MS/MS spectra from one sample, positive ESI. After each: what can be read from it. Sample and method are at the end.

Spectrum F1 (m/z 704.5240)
79.0546 (43, C6H7+), 81.0701 (265, C6H9+), 83.0857 (99, C6H11+), 85.1014 (76, C6H13+), 93.0700 (65, C7H9+), 95.0856 (321, C7H11+), 97.1013 (73, C7H13+), 102.0677 (37), 107.0857 (55, C8H11+), 109.1013 (179, C8H13+), 112.9999 (38), 121.1012 (58, C9H13+), 123.1169 (86, C9H15+), 135.1186 (31), 137.1343 (39), 169.0263 (104, C4H10O5P+), 239.2372 (44, C16H31O+), 263.2378 (35), 447.3461 (34), 575.5038 (999, C37H67O4+), 576.5073 (532), 577.5158 (187)
Assignment: Tentatively CCCCCC=CCC=CCCCCCCCC(=O)OC(COC(=O)CCCCCCCCCCCCCCC)COP(=O)(O)OC or a related isomer (C38H71O8P, [M+NH4]+). Class: Glycerophospholipids. Observed at 6.5 min.
Possible structures for C38H71O8P [M+NH4]+ (probability): CCCCCC=CCC=CCCCCCCCC(=O)OC(COC(=O)CCCCCCCCCCCCCCC)COP(=O)(O)OC 0.53 | CCCCCC=CCC=CCCCCCCCC(=O)OCC(COP(=O)(O)OC)OC(=O)CCCCCCCCCCCCCCC (in silico) 0.04 | CCCCCC=CCCCCCCCC(=O)OCC(COP(=O)(O)OC)OC(=O)CCCCCCCC=CCCCCCCCCC 0.03 | other 0.40

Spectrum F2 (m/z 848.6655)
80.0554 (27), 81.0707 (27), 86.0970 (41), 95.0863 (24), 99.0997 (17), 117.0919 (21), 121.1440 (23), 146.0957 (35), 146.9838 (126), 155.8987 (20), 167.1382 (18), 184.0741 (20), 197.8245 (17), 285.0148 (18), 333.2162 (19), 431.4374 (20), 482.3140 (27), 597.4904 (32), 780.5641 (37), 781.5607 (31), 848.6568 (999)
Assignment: Low-mass fragments fit 146.0957 C10H12N+, 117.0919 C6H13O2+, 95.0863 C7H11+, 86.0970 C5H12N+, 81.0707 C6H9+. Observed at 6.6 min.

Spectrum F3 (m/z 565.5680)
226.9550 (75), 281.2951 (342, C18H37N2+), 282.2834 (961), 283.2817 (219), 299.3050 (277, C18H39N2O+), 300.3130 (67), 309.3257 (303, C20H41N2+), 310.2770 (46), 310.3090 (999, C20H40NO+), 311.3188 (262), 327.3370 (283, C20H43N2O+), 328.3457 (31), 565.5694 (116, precursor)
Assignment: [M+H]+ of C36H72N2O2; probably N-[2-(hexadecanoylamino)ethyl]octadecanamide, CCCCCCCCCCCCCCCCCC(=O)NCCNC(=O)CCCCCCCCCCCCCCC or a near isomer. Class: Fatty Acyls. Observed at 6.5 min.
Possible structures for C36H72N2O2 [M+H]+ (probability): N-[2-(hexadecanoylamino)ethyl]octadecanamide, CCCCCCCCCCCCCCCCCC(=O)NCCNC(=O)CCCCCCCCCCCCCCC 0.73 | other 0.27

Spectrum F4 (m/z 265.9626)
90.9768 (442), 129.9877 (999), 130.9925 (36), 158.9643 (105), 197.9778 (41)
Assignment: Reads as inorganic or metal-containing ion. Observed at 6.5 min.

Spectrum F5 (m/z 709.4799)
81.0701 (130, C6H9+), 83.0858 (45, C6H11+), 85.1014 (38), 93.0698 (30), 95.0856 (135, C7H11+), 97.1014 (31), 109.1013 (66, C8H13+), 123.1167 (37), 134.9819 (999, CH5NaO4P+), 453.2379 (56, C22H39NaO6P+), 575.5043 (136), 576.5084 (70), 597.4859 (619), 598.4894 (313), 599.4984 (105, C37H68NaO4+), 709.4780 (232, precursor)
Assignment: Tentatively CCCCCC=CCC=CCCCCCCCCCC(=O)OC(COC(=O)CCCCCCCCCCCCC)COP(=O)(O)OC or a related isomer (C38H71O8P, [M+Na]+). Observed at 6.6 min.
Possible structures for C38H71O8P [M+Na]+ (probability): CCCCCC=CCC=CCCCCCCCC(=O)OC(COC(=O)CCCCCCCCCCCCCCC)COP(=O)(O)OC 0.21 | CCCC=CCC=CCCCCCCCC(=O)OC(COC(=O)CCCCCCCCCCCCCCCCC)COP(=O)(O)OC 0.04 | CCCCCC=CCC=CCCCCCCCCCC(=O)OC(COC(=O)CCCCCCCCCCCCC)COP(=O)(O)OC 0.03 | CCCCCCC=CCC=CCCCCCCCC(=O)OC(COC(=O)CCCCCCCCCCCCCC)COP(=O)(O)OC 0.03 | other 0.69

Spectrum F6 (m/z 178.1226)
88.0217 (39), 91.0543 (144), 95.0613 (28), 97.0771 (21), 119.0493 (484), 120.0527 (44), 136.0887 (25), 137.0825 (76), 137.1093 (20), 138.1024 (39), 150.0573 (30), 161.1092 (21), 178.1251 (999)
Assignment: Losses from the precursor: C3H9N to 119.0493. Low-mass fragments fit 138.1024 C7H12N3+, 91.0543 C7H7+. Possible markers: 91.0543 (benzyl or tropylium). Tentative formulas, best first: C11H16NO+ (47% of fragment height). Observed at 6.5 min.

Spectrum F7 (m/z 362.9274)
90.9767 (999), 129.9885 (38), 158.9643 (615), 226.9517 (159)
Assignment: Likely salt cluster ion: C5H5O10Na6+. Observed at 6.6 min.

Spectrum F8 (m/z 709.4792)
79.0545 (30), 81.0701 (132, C6H9+), 83.0856 (48, C6H11+), 85.1014 (36), 93.0700 (30), 95.0856 (145, C7H11+), 97.1013 (31), 109.1013 (71, C8H13+), 123.1168 (33), 134.9819 (999, CH5NaO4P+), 453.2377 (49, C22H39NaO6P+), 575.5037 (147), 576.5087 (68), 597.4859 (637), 598.4890 (309), 599.4991 (114, C37H68NaO4+), 709.4794 (243, precursor)
Assignment: Tentatively CCCCCC=CCC=CCCCCCCCCCC(=O)OC(COC(=O)CCCCCCCCCCCCC)COP(=O)(O)OC or a related isomer (C38H71O8P, [M+Na]+). Class: Glycerophospholipids. Observed at 6.5 min.
Possible structures for C38H71O8P [M+Na]+ (probability): CCCCCC=CCC=CCCCCCCCC(=O)OC(COC(=O)CCCCCCCCCCCCCCC)COP(=O)(O)OC 0.21 | CCCC=CCC=CCCCCCCCC(=O)OC(COC(=O)CCCCCCCCCCCCCCCCC)COP(=O)(O)OC 0.04 | CCCCCC=CCC=CCCCCCCCCCC(=O)OC(COC(=O)CCCCCCCCCCCCC)COP(=O)(O)OC 0.03 | CCCCCCC=CCC=CCCCCCCCC(=O)OC(COC(=O)CCCCCCCCCCCCCC)COP(=O)(O)OC 0.03 | other 0.69

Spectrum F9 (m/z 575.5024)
79.0548 (73, C6H7+), 81.0701 (639, C6H9+), 83.0858 (313, C6H11+), 83.9802 (34), 85.1015 (246, C6H13+), 89.9568 (35), 93.0708 (177, C7H9+), 95.0856 (756, C7H11+), 97.0968 (38), 97.1023 (196), 105.0707 (50, C8H9+), 107.0864 (53, C8H11+), 109.1025 (376), 119.0869 (191), 121.1023 (67), 123.1182 (224), 129.9890 (146), 137.1341 (156), 239.2407 (66), 263.2409 (67), 447.3539 (72), 575.5028 (999, precursor)
Assignment: Ion formula probably C37H67O4+. This spectrum alone may not be enough to confirm it. Observed at 6.5 min.

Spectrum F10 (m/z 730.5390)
81.0701 (429, C6H9+), 83.0856 (150, C6H11+), 93.0699 (105, C7H9+), 95.0857 (471, C7H11+), 109.1013 (216, C8H13+), 117.0912 (107, C6H13O2+), 121.1013 (141, C9H13+), 124.0807 (145), 124.9379 (114), 146.0941 (111), 156.9640 (406), 169.0260 (169, C4H10O5P+), 301.2113 (199), 325.2108 (139), 451.2229 (126), 453.2369 (145), 475.2203 (322), 575.5035 (394, C37H67O4+), 600.5068 (117), 601.5191 (999, C39H69O4+), 602.5234 (492), 603.5316 (310, C39H71O4+)
Assignment: Ion formula C40H77NO8P+; adduct and structure open. Class: Glycerophospholipids. This scan alone may not settle the call. Observed at 6.5 min.

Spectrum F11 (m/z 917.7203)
79.0549 (33, C6H7+), 81.0701 (188, C6H9+), 83.0861 (27, C6H11+), 91.0551 (25, C7H7+), 93.0708 (58, C7H9+), 95.0856 (167, C7H11+), 97.1020 (30, C7H13+), 105.0708 (25, C8H9+), 107.0865 (52, C8H11+), 109.1025 (79), 121.1023 (33, C9H13+), 123.1177 (21, C9H15+), 146.9834 (22), 317.2092 (103, C18H30NaO3+), 319.2239 (197, C18H32NaO3+), 599.5137 (26, C41H68NaO+), 621.4929 (30), 635.4735 (32), 637.4799 (222), 638.4965 (82), 849.6769 (22), 917.7215 (999, precursor)
Assignment: Ion formula probably C57H98NaO7+. Observed at 6.6 min.

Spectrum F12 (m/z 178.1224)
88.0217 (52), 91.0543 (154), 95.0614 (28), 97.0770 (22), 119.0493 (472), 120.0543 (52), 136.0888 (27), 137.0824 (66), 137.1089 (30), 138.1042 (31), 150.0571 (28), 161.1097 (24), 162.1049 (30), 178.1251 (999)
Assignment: Losses from the precursor: C3H9N to 119.0493. Tentative formulas, best first: C11H16NO+ (45% of fragment height). If right, neutral C11H15NO, [M+H]+. If C11H16NO+: fragments: 119.0493 C8H7O+, 91.0543 C7H7+. Observed at 6.6 min.

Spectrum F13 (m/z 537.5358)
90.9772 (34), 129.9892 (58), 265.9665 (33), 281.2948 (372, C18H37N2+), 282.2492 (48), 282.2781 (999, C18H36NO+), 283.2825 (254), 299.3051 (300, C18H39N2O+), 300.3094 (65)
Assignment: Tentatively N-[2-(hexadecanoylamino)ethyl]hexadecanamide, CCCCCCCCCCCCCCCC(=O)NCCNC(=O)CCCCCCCCCCCCCCC or a related isomer (C34H68N2O2, [M+H]+). Class: Fatty Acyls. Observed at 6.6 min.
Possible structures for C34H68N2O2 [M+H]+ (probability): N-[2-(hexadecanoylamino)ethyl]hexadecanamide, CCCCCCCCCCCCCCCC(=O)NCCNC(=O)CCCCCCCCCCCCCCC 0.68 | other 0.32

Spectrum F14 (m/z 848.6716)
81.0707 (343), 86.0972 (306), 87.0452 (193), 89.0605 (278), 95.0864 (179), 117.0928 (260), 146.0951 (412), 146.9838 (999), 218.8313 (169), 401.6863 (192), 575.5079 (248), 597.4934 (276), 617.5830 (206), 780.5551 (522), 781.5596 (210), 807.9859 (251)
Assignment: Low-mass fragments fit 95.0864 C7H11+, 89.0605 C4H9O2+, 86.0972 C5H12N+, 81.0707 C6H9+. Possible markers: 89.0605 (polyethylene glycol unit), 86.0972 (leucine or isoleucine immonium). Observed at 6.5 min.

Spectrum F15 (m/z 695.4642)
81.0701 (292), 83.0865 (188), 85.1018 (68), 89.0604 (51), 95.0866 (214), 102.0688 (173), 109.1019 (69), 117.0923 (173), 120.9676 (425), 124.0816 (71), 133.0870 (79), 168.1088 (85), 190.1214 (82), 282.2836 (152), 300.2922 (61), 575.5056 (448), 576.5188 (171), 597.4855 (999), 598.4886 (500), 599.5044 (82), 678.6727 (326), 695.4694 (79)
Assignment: C37H69NaO8P+; most likely C37H69O8P as [M+Na]+. No structure assigned. Observed at 6.5 min.

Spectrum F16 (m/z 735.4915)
81.0701 (194, C6H9+), 83.0864 (72, C6H11+), 87.0449 (55, C4H7O2+), 93.0709 (83, C7H9+), 95.0856 (175, C7H11+), 97.1023 (61), 102.0679 (95), 109.1023 (89), 117.0922 (88), 121.1026 (61), 124.0808 (95), 133.0874 (60), 134.9818 (999, CH5NaO4P+), 135.1184 (66), 184.0760 (79), 397.3915 (81), 601.5173 (124), 602.5338 (73), 623.5012 (492), 624.5032 (278), 625.5150 (209, C39H70NaO4+), 735.4931 (235, precursor)
Assignment: Ion formula probably C40H73NaO8P+. Another ion of the same compound would help confirm this. Observed at 6.5 min.

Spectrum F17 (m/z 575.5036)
79.0548 (50, C6H7+), 81.0701 (885, C6H9+), 83.0864 (200, C6H11+), 85.1014 (230, C6H13+), 91.0551 (48, C7H7+), 93.0709 (182, C7H9+), 95.0856 (898, C7H11+), 96.0896 (43), 97.1022 (176, C7H13+), 105.0007 (241), 107.0866 (54, C8H11+), 109.1012 (378, C8H13+), 119.0870 (196), 121.1022 (64, C9H13+), 123.1169 (230, C9H15+), 129.9886 (64), 135.1179 (42, C10H15+), 137.1338 (57), 239.2395 (116), 263.2399 (51), 447.3530 (71), 575.5040 (999, precursor)
Assignment: Ion formula probably C37H67O4+. This spectrum alone may not be enough to confirm it. Observed at 6.6 min.

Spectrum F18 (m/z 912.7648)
79.0546 (264, C6H7+), 81.0701 (999, C6H9+), 83.0866 (222), 91.0551 (184, C7H7+), 93.0700 (355, C7H9+), 95.0856 (965, C7H11+), 97.1023 (181), 105.0710 (167), 107.0855 (391, C8H11+), 109.1012 (517, C8H13+), 119.0871 (215), 121.1013 (406, C9H13+), 123.1182 (217), 133.1029 (219), 135.1184 (275), 147.1169 (263, C11H15+), 161.1349 (181), 163.1507 (161), 447.3555 (181), 599.5029 (407, C39H67O4+), 615.4990 (420, C39H67O5+), 616.5004 (281)
Assignment: Ion formula probably C57H102NO7+. Observed at 6.6 min.

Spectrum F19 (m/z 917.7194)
79.0551 (29, C6H7+), 81.0709 (165, C6H9+), 91.0551 (53, C7H7+), 93.0709 (88, C7H9+), 95.0855 (174, C7H11+), 107.0869 (58), 109.1026 (62), 121.1028 (51), 123.1173 (32, C9H15+), 133.1024 (23), 135.1183 (48), 317.2090 (137, C18H30NaO3+), 319.2241 (246, C18H32NaO3+), 320.2318 (57), 621.4987 (55), 635.4788 (69), 637.4823 (337), 638.4834 (138), 639.4948 (29, C39H68NaO5+), 848.6673 (22), 849.6691 (26), 917.7203 (999, precursor)
Assignment: Ion formula probably C57H98NaO7+. Observed at 6.5 min.

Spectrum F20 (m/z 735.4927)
81.0702 (166, C6H9+), 83.0865 (67, C6H11+), 87.0451 (80, C4H7O2+), 89.0608 (68), 95.0857 (158, C7H11+), 102.0679 (104), 109.1025 (92), 115.0768 (62), 117.0912 (132, C6H13O2+), 124.0820 (63), 133.0877 (73), 134.9819 (999, CH5NaO4P+), 135.1183 (61), 146.0957 (60), 184.0760 (74), 601.5184 (101), 602.5372 (60), 622.5022 (62), 623.5018 (493), 624.5045 (262), 625.5146 (162, C39H70NaO4+), 735.4938 (205, precursor)
Assignment: Ion formula probably C40H73NaO8P+. Another ion of the same compound would help confirm this. Observed at 6.6 min.

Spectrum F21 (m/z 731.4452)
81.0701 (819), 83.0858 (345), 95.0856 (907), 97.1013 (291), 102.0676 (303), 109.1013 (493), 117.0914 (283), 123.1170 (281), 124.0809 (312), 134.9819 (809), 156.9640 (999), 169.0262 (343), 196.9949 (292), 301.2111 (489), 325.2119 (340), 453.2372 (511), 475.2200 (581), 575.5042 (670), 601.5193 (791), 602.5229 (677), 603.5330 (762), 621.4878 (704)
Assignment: Low-mass fragments fit 123.1170 C9H15+, 117.0914 C6H13O2+, 109.1013 C8H13+, 97.1013 C7H13+, 95.0856 C7H11+, 83.0858 C6H11+, 81.0701 C6H9+. Observed at 6.6 min.

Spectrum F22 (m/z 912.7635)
79.0546 (289, C6H7+), 81.0701 (999, C6H9+), 83.0856 (210, C6H11+), 91.0554 (195), 93.0701 (425, C7H9+), 95.0857 (873, C7H11+), 107.0856 (337, C8H11+), 109.1012 (495, C8H13+), 119.0873 (164), 121.1015 (299, C9H13+), 133.1028 (191), 135.1170 (261, C10H15+), 147.1188 (191), 149.1344 (162), 337.2793 (179), 597.5005 (185), 599.5042 (682, C39H67O4+), 600.5056 (340), 601.5209 (240, C39H69O4+), 613.4938 (165), 615.4995 (762, C39H67O5+), 616.5021 (460)
Assignment: Ion formula probably C57H102NO7+. Observed at 6.5 min.

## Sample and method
Organism or sample type: Zea mays with Bacillus subtilis
Instrument: Q-Exactive
Preparation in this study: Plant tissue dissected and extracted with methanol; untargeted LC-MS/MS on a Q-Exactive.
Material: corn plant tissue
Treatment: Bacillus subtilis inoculation
Extract: methanol
Study: Corn-Bacillus Interaction V
Tags: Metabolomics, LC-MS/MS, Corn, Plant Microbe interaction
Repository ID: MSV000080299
